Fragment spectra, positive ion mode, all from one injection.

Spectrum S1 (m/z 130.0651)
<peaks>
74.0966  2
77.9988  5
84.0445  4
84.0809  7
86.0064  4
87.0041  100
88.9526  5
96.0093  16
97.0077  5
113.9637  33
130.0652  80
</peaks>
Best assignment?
Ion formula probably C9H8N+. May be an in-source fragment. Some main peaks are unassigned, so the spectrum may be mixed. tR 3.7 min.

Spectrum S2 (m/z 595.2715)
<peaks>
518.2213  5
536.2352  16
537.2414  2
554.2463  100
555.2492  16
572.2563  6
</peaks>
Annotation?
Ion formula probably C26H47N2O9S2+. Another ion of the same compound would help confirm this. Confidence 0.84. tR 3.8 min.
Peak assignments: 536.2352 C24H42NO8S2+ loss of C2H5NO; 554.2463 C24H44NO9S2+ loss of C2H3N

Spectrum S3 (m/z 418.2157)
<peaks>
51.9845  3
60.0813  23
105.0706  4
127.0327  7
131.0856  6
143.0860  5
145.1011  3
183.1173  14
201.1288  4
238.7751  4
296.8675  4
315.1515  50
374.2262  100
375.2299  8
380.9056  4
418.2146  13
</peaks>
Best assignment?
Neutral losses: CO2 to 374.2262. Tentative formulas, best first: C22H32N3O3S+ (score 0.60, explains 79%). Top candidate: [M+H]+ of C22H31N3O3S. If C22H32N3O3S+: peaks explained: 374.2262 C21H32N3OS+, 315.1515 C18H23N2OS+, 183.1173 C14H15+, 143.0860 C11H11+, 131.0856 C10H11+, 127.0327 C5H7N2S+, 60.0813 C3H10N+. tR 3.8 min.

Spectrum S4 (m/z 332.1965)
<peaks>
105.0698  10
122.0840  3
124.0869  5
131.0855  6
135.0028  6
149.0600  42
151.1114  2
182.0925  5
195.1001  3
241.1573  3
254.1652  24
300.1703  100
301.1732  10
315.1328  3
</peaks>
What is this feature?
Neutral losses: CH4O to 300.1703. Tentative formulas, best first: C18H26N3O3+ (score 0.60, explains 80%). Top candidate: [M+H]+ of C18H25N3O3. If C18H26N3O3+: fragments: 300.1703 C17H22N3O2+, 254.1652 C16H20N3+, 182.0925 C8H12N3O2+, 149.0600 C9H9O2+, 131.0855 C10H11+, 124.0869 C6H10N3+, 105.0698 C8H9+. tR 3.8 min.

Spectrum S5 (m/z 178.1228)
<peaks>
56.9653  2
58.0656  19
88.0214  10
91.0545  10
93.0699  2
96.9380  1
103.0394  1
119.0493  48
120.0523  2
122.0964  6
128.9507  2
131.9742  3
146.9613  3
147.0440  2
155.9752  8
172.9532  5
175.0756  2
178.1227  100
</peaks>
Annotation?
Ion formula C11H16NO+; adduct and structure open. A better scan would help confirm this. Confidence 0.98. tR 3.8 min.
Possible structures for C11H16NO [M]+ (probability): trimethyl(phenacyl)azanium, C[N+](C)(C)CC(=O)c1ccccc1: 36%; (2-formylphenyl)methyl-trimethylazanium, C[N+](C)(C)Cc1ccccc1C=O: 24%; something else: 40%
Peak assignments: 58.0656 C3H8N+; 91.0545 C7H7+ loss of C4H9NO; 119.0493 C8H7O+ loss of C3H9N; 122.0964 C8H12N+ loss of C3H4O; 178.1227 C11H16NO+ (precursor)

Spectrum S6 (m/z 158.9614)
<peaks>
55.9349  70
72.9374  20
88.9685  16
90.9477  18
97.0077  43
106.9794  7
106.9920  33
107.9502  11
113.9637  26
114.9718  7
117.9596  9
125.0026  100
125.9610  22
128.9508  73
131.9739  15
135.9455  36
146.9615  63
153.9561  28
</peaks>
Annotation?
Likely inorganic or metal-containing ion. Confidence 0.80. tR 3.8 min.

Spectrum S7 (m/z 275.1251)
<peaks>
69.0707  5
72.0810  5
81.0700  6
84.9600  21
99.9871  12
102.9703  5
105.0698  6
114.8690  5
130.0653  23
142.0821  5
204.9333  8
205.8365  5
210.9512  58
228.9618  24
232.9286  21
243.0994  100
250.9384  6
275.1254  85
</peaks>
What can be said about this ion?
Ion formula probably C14H20NaO4+. tR 3.8 min.

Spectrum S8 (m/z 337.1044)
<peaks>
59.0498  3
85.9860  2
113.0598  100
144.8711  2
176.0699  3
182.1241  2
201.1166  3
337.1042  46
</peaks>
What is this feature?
Ion formula probably C18H18NaO5+. Confidence 0.52. tR 3.8 min.
Peak assignments: 113.0598 C6H9O2+; 337.1042 C18H18NaO5+ (precursor)

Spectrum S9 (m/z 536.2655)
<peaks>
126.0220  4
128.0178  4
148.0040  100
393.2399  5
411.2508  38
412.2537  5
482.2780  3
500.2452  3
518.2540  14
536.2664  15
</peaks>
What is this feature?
Tentatively CC(CCC(=O)NCCS(=O)(=O)O)C1CCC2C3C(O)CC4CC(O)CCC4(C)C3CC(=O)C12C or a related isomer (C26H43NO7S, [M+Na]+). Likely class: Steroids and steroid derivatives. Confidence 0.64. tR 3.8 min.
Peak assignments: 148.0040 C2H7NNaO3S+; 411.2508 C24H36NaO4+; 518.2540 C26H41NNaO6S+ loss of H2O; 536.2664 C26H43NNaO7S+ (precursor)

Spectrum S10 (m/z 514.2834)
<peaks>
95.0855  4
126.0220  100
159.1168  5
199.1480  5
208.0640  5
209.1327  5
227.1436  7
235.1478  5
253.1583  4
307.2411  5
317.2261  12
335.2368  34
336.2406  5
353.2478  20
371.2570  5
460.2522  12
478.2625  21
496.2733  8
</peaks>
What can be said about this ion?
Tentatively 7-oxo-taurodeoxycholate, CC(CCC(=O)NCCS(=O)(=O)O)C1CCC2C3C(=O)CC4CC(O)CCC4(C)C3CC(O)C12C (C26H43NO7S, [M+H]+). Likely class: Steroids and steroid derivatives. Confidence 0.53. tR 3.9 min.
Possible structures for C26H43NO7S [M+H]+ (probability): 7-oxo-taurodeoxycholate, CC(CCC(=O)NCCS(=O)(=O)O)C1CCC2C3C(=O)CC4CC(O)CCC4(C)C3CC(O)C12C: 53%; something else: 47%
Peak assignments: 95.0855 C7H11+; 126.0220 C2H8NO3S+; 159.1168 C12H15+; 199.1480 C15H19+; 208.0640 C7H14NO4S+; 209.1327 C16H17+; 227.1436 C16H19O+; 235.1478 C18H19+; 253.1583 C18H21O+; 307.2411 C23H31+; 317.2261 C24H29+; 335.2368 C24H31O+; 353.2478 C24H33O2+; 371.2570 C24H35O3+; 460.2522 C26H38NO4S+ loss of 3 H2O; 478.2625 C26H40NO5S+ loss of 2 H2O; 496.2733 C26H42NO6S+ loss of H2O

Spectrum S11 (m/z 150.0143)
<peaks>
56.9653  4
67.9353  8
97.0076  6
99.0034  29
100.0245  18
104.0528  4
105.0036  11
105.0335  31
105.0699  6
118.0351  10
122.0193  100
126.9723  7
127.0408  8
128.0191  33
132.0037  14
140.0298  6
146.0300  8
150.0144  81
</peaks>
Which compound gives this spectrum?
Likely magnesium adduct ion: MgC4H7O3Na+. Confidence 0.51. tR 3.9 min.

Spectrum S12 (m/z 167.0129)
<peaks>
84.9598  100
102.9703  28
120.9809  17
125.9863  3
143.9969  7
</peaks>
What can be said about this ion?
Likely inorganic or metal-containing ion. Confidence 0.80. tR 3.9 min.

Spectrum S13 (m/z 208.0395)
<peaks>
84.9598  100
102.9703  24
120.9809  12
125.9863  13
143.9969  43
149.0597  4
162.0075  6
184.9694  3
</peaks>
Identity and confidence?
Likely calcium adduct ion: CaC7H10N3O2+. Confidence 0.80. tR 3.9 min.

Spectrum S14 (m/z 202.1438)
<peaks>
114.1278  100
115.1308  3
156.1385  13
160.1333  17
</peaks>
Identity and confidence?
Likely N-Acetylaminooctanoic acid, CCCCCCC(NC(C)=O)C(=O)O (C10H19NO3, [M+H]+). Likely class: Carboxylic acids and derivatives. Confidence 0.73. tR 3.9 min.
Possible structures for C10H19NO3 [M+H]+ (probability): N-Acetylaminooctanoic acid, CCCCCCC(NC(C)=O)C(=O)O: 73%; something else: 27%
Peak assignments: 114.1278 C7H16N+ loss of C3H4O3; 156.1385 C9H18NO+ loss of CH2O2; 160.1333 C8H18NO2+ loss of C2H2O

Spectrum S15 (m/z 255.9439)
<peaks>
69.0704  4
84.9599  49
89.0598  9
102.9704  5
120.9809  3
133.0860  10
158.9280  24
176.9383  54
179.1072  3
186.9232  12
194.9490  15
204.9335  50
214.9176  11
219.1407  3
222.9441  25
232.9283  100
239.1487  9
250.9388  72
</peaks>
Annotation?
Likely inorganic or metal-containing ion. Confidence 0.80. tR 3.9 min.

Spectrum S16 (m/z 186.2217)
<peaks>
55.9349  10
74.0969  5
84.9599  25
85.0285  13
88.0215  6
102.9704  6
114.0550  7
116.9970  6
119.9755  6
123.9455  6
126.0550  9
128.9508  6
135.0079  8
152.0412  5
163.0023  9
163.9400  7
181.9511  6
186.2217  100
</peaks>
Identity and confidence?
Ion formula probably C12H28N+. The call may need more than this one scan. tR 3.9 min.

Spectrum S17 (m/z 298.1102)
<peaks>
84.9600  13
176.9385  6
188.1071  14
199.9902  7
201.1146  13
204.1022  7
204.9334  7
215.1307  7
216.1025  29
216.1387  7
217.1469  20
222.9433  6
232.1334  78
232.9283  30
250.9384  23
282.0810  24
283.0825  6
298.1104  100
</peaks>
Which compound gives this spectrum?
Likely calcium adduct ion: CaC8H24N3O4S+. Confidence 0.52. tR 3.9 min.

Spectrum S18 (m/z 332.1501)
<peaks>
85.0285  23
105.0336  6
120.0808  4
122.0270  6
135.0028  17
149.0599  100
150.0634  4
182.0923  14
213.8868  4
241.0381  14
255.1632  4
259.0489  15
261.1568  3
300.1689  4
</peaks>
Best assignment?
Likely Diethylene glycol dibenzoate, O=C(OCCOCCOC(=O)c1ccccc1)c1ccccc1 (C18H18O5, [M+NH4]+). Likely class: Benzene and substituted derivatives. A better scan would help confirm this. Confidence 0.87. tR 3.9 min.
Possible structures for C18H18O5 [M+NH4]+ (probability): Diethylene glycol dibenzoate, O=C(OCCOCCOC(=O)c1ccccc1)c1ccccc1: 87%; something else: 13%
Peak assignments: 85.0285 C4H5O2+; 105.0336 C7H5O+ benzoyl; 149.0599 C9H9O2+

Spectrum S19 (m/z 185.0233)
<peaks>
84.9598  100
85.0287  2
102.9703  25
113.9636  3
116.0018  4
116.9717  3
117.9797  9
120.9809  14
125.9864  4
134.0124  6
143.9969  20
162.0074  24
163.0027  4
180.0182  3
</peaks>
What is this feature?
Likely calcium adduct ion: CaC5H9N2O3+. Confidence 0.93. tR 3.9 min.

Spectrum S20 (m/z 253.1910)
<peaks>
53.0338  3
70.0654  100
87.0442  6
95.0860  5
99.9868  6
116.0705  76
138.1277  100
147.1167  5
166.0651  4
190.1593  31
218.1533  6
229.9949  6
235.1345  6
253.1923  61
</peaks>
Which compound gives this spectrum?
Ion formula probably C14H25N2O2+. Likely class: Carboxylic acids and derivatives. Confidence 0.74. tR 3.9 min.
Peak assignments: 70.0654 C4H8N+; 87.0442 C4H7O2+; 95.0860 C7H11+; 116.0705 C5H10NO2+; 138.1277 C9H16N+; 147.1167 C11H15+; 190.1593 C13H20N+ loss of CH5NO2; 218.1533 C14H20NO+ loss of H2O + NH3; 253.1923 C14H25N2O2+ (precursor)

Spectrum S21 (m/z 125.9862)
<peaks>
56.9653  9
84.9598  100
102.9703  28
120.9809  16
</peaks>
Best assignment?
Likely calcium adduct ion: CaC3H4NO2+. Confidence 0.65. tR 3.9 min.

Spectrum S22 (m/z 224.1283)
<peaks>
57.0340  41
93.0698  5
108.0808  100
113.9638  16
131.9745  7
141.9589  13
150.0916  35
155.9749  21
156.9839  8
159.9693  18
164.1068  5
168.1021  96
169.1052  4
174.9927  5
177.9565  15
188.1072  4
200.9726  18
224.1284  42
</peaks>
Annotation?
Ion formula probably C12H18NO3+. Confidence 0.89. tR 4.0 min.
Peak assignments: 57.0340 C3H5O+; 93.0698 C7H9+; 108.0808 C7H10N+; 150.0916 C9H12NO+ loss of C3H6O2; 164.1068 C10H14NO+ loss of C2H4O2; 168.1021 C9H14NO2+ loss of C3H4O; 188.1072 C12H14NO+ loss of 2 H2O; 224.1284 C12H18NO3+ (precursor)

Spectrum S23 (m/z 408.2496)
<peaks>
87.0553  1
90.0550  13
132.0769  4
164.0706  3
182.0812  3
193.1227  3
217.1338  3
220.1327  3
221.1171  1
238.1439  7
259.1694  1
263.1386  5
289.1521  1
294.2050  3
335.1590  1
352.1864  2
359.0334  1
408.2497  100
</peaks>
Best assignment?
Neutral losses: C4H8 to 352.1864. Low-mass fragments fit 90.0550 C3H8NO2+, 87.0553 C3H7N2O+. Tentative formulas, best first: C21H34N3O5+ (score 0.47, explains 90%). tR 4.0 min.

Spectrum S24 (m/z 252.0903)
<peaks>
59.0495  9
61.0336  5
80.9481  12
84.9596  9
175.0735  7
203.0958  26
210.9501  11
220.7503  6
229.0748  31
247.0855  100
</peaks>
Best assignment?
Ion formula probably C9H18NO5S+. May be an in-source fragment. Some main peaks are unassigned, so the spectrum may be mixed. tR 4.0 min.

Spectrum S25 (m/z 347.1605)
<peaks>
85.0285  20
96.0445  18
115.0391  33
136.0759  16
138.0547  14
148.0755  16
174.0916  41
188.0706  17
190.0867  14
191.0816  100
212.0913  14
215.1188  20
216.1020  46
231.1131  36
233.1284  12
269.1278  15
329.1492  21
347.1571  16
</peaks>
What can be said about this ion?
Ion formula probably C18H23N2O5+. Confidence 0.75. tR 4.0 min.
Peak assignments: 85.0285 C4H5O2+; 96.0445 C5H6NO+; 115.0391 C5H7O3+; 136.0759 C8H10NO+; 138.0547 C7H8NO2+; 148.0755 C9H10NO+; 174.0916 C11H12NO+; 188.0706 C11H10NO2+; 190.0867 C11H12NO2+; 191.0816 C10H11N2O2+; 212.0913 C10H14NO4+; 215.1188 C13H15N2O+; 216.1020 C13H14NO2+; 231.1131 C13H15N2O2+; 233.1284 C13H17N2O2+; 269.1278 C16H17N2O2+ loss of C2H6O3; 329.1492 C18H21N2O4+ loss of H2O; 347.1571 C18H23N2O5+ (precursor)
